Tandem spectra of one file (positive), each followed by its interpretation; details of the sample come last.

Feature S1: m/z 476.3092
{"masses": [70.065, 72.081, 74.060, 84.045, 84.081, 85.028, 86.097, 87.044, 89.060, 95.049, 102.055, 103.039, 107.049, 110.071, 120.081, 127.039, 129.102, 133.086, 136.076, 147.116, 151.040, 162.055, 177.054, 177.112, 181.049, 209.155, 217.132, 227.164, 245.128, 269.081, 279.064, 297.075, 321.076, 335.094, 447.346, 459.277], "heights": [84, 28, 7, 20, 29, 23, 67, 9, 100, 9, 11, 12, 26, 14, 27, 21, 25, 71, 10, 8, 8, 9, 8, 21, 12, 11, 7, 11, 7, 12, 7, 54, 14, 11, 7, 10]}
Low-mass fragments fit 147.116 C11H15+, 120.081 C8H10N+, 103.039 C4H7O3+, 102.055 C4H8NO2+, 89.060 C4H9O2+, 87.044 C4H7O2+, 86.097 C5H12N+, 85.028 C4H5O2+, 84.081 C5H10N+, 84.045 C4H6NO+, 74.060 C3H8NO+, 72.081 C4H10N+, 70.065 C4H8N+. Commonly read as 120.081 (phenylalanine immonium), 89.060 (polyethylene glycol unit), 86.097 (leucine or isoleucine immonium), though other structures fit. tR 2.3 min.

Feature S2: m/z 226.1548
{"masses": [71.049, 81.070, 85.028, 85.065, 86.096, 93.070, 95.049, 105.070, 107.085, 114.066, 114.103, 119.086, 121.065, 121.101, 123.117, 126.055, 131.085, 145.101, 147.117, 149.060, 149.096, 155.070, 163.112, 167.070, 167.106, 177.055, 181.050, 181.086, 191.106, 207.065, 207.137, 208.144, 209.082, 209.116, 209.147, 226.155], "heights": [8, 10, 37, 26, 10, 10, 8, 12, 11, 51, 11, 14, 19, 11, 39, 13, 16, 10, 15, 14, 21, 9, 11, 85, 13, 35, 9, 10, 19, 9, 9, 65, 11, 15, 10, 100], "label": ["C4H7O+", "C6H9+", "C4H5O2+", "C5H9O+", "C5H12N+", "C7H9+", "C6H7O+", "C8H9+", "C8H11+", "C4H8N3O+", "C5H12N3+", "C9H11+", "C8H9O+", "C9H13+", "C9H15+", "C6H8NO2+", "C10H11+ (CH9N3O2 lost)", "", "", "", "C10H13O+ (CH7N3O lost)", "", "", "", "C10H15O2+ (CH5N3 lost)", "", "", "", "", "", "C11H17N3O+•", "C11H18N3O+ (H2O lost)", "", "", "", "precursor"]}
Best ion formula, uncertain: C11H20N3O2+. This spectrum alone may not be enough to confirm it. (p = 0.62). tR 1.9 min.

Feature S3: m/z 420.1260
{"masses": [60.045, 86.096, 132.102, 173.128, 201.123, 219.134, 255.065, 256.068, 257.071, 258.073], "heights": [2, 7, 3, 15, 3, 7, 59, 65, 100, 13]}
Low-mass fragments fit 86.096 C5H12N+. Formula candidates: C16H26N3O6S2+ (100% of fragment height). tR 2.2 min.

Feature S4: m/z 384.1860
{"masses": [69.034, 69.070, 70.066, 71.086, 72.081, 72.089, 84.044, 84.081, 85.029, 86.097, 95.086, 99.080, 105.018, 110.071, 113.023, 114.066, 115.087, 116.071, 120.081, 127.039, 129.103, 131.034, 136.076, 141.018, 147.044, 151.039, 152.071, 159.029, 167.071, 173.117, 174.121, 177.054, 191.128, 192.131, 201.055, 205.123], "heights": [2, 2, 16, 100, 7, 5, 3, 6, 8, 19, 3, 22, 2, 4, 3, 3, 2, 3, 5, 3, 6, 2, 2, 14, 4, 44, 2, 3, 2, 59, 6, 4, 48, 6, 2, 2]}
Formula candidates: C15H30NO10+ (85% of fragment height). Assuming C15H30NO10+: peaks explained: 191.128 C9H19O4+, 173.117 C9H17O3+, 151.039 C8H7O3+, 147.044 C9H7O2+, 141.018 C6H5O4+, 99.080 C6H11O+, 85.029 C4H5O2+, 71.086 C5H11+. tR 2.4 min.

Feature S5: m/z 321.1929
{"masses": [60.056, 70.065, 72.081, 84.045, 84.081, 85.029, 86.096, 110.071, 114.103, 115.087, 116.071, 120.081, 128.082, 128.118, 129.102, 136.062, 137.046, 145.028, 147.044, 156.077, 157.097, 158.060, 166.086, 174.088, 177.055, 178.058, 247.144, 248.128, 261.122, 262.154, 265.155, 290.150, 302.161, 303.143, 304.165, 321.192], "heights": [6, 14, 38, 4, 8, 3, 14, 4, 8, 5, 5, 50, 3, 20, 100, 23, 9, 9, 3, 3, 17, 3, 32, 4, 89, 10, 10, 12, 4, 3, 5, 4, 3, 4, 8, 52], "label": ["", "C4H8N+", "C4H10N+", "", "C5H10N+", "", "C5H12N+", "C5H8N3+", "C5H12N3+", "C5H11N2O+", "C5H10NO2+", "C8H10N+", "", "C6H14N3+", "C6H13N2O+", "", "C5H5N4O+", "C9H5O2+", "", "", "C7H13N2O2+", "", "C9H12NO2+", "C6H12N3O3+", "C10H9O3+", "", "C14H19N2O2+ (C2H6N2O lost)", "C14H18NO3+ (C2H7N3 lost)", "", "", "C14H21N2O3+ (C2H4N2 lost)", "", "", "", "C16H22N3O3+ (NH3 lost)", "precursor"]}
Best ion formula, uncertain: C16H25N4O3+. A better scan would help confirm this. (p = 0.77). tR 2.1 min.

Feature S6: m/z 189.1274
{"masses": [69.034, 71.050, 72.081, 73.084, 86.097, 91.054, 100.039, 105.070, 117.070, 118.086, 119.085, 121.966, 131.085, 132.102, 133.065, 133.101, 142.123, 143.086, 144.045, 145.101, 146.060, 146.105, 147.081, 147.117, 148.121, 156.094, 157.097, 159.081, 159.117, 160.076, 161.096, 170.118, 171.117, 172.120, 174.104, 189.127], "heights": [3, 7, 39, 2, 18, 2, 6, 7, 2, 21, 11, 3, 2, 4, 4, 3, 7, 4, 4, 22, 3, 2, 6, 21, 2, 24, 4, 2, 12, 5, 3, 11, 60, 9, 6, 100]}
Neutral losses: H2O to 171.117, CH2O to 159.117, C2H2O to 147.117. Low-mass fragments fit 171.117 C13H15+, 159.117 C12H15+, 147.117 C11H15+, 145.101 C11H13+, 143.086 C11H11+, 119.085 C9H11+, 105.070 C8H9+, 71.050 C4H7O+, 69.034 C4H5O+. tR 2.3 min.

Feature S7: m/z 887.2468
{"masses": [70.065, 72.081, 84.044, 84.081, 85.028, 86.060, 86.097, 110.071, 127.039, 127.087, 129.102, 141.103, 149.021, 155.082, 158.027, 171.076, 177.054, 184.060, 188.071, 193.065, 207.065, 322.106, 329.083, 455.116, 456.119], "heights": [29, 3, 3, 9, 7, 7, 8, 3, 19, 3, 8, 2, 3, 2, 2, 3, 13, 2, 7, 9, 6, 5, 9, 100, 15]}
Low-mass fragments fit 86.097 C5H12N+, 86.060 C4H8NO+, 85.028 C4H5O2+, 84.081 C5H10N+, 70.065 C4H8N+. Commonly read as 70.065 (proline immonium), though other structures fit. tR 1.9 min.

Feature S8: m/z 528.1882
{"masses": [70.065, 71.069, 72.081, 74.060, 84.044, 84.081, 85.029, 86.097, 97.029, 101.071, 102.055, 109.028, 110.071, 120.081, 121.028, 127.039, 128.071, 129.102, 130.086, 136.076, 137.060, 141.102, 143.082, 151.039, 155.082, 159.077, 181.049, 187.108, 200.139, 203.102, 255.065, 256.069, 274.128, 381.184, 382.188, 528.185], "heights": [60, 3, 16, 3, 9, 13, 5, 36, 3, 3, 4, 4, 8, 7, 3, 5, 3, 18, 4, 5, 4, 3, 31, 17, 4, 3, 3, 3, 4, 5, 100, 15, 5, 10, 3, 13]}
Low-mass fragments fit 120.081 C8H10N+, 86.097 C5H12N+, 85.029 C4H5O2+, 84.081 C5H10N+, 84.044 C4H6NO+, 72.081 C4H10N+, 70.065 C4H8N+. Commonly read as 86.097 (leucine or isoleucine immonium), 70.065 (proline immonium), though other structures fit. tR 2.3 min.

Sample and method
Source: Mus musculus
Instrument: Q Exactive
Preparation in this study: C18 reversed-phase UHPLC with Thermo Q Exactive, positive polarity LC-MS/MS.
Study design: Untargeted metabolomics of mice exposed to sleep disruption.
Strain: C57BL/6N
Treatment: sleep disruption (group not specified)
Method: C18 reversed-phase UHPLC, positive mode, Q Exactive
Study: ONR MouseStudy
Repository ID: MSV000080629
